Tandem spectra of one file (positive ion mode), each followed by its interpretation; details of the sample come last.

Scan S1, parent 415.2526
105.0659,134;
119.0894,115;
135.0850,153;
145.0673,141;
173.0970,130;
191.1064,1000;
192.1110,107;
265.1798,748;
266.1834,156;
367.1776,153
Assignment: Tentatively CCCCOCC(O)COc1ccc(C(C)(C)c2ccc(OCC3CO3)cc2)cc1 (C25H34O5, [M+H]+). Retention 6.2 min.
Candidates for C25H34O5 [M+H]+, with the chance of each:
CCCCOCC(O)COc1ccc(C(C)(C)c2ccc(OCC3CO3)cc2)cc1 68%
something else 32%
Fragment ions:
173.0970 = C12H13O+
191.1064 = C12H15O2+
265.1798 = C16H25O3+ loss of C9H10O2

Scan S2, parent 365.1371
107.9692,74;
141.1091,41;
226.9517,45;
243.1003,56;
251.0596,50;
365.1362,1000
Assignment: Tentative composition C20H22NaO5+. This scan alone may not settle the call. Retention 8.9 min.

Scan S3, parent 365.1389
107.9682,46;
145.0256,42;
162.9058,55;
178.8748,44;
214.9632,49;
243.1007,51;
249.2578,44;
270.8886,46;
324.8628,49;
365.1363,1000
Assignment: Tentative composition C20H22NaO5+. This scan alone may not settle the call. Retention 9.0 min.

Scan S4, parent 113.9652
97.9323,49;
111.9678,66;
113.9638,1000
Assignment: Likely inorganic or metal-containing ion. This scan alone may not settle the call. Retention 10.0 min.

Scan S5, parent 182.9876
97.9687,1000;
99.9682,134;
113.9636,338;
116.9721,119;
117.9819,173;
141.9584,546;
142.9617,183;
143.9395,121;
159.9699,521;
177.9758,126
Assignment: Likely inorganic or metal-containing ion. This scan alone may not settle the call. Retention 9.9 min.

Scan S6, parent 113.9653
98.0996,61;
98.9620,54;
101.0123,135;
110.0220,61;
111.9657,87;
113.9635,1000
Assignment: Likely inorganic or metal-containing ion. This scan alone may not settle the call. Retention 9.9 min.

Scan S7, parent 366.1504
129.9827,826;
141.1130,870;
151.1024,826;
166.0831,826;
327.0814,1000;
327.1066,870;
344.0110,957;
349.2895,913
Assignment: Tentative composition C16H25NNaO7+. Another ion of the same compound would help confirm this. Retention 9.4 min.

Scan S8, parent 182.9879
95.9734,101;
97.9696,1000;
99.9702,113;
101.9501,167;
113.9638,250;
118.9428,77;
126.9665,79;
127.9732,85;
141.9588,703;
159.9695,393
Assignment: Likely inorganic or metal-containing ion. Retention 10.0 min.

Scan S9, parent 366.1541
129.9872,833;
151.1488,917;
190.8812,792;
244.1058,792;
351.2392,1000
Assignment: Tentative composition C16H25NNaO7+. Another ion of the same compound would help confirm this. Retention 9.6 min.
Fragment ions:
151.1488 = C11H19+

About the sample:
Organism or sample type: Homo sapiens
Mass spectrometer: maXis
Study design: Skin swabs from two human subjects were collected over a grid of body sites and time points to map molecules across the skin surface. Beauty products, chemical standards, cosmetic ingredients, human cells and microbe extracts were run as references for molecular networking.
This injection: material: skin swab
Project: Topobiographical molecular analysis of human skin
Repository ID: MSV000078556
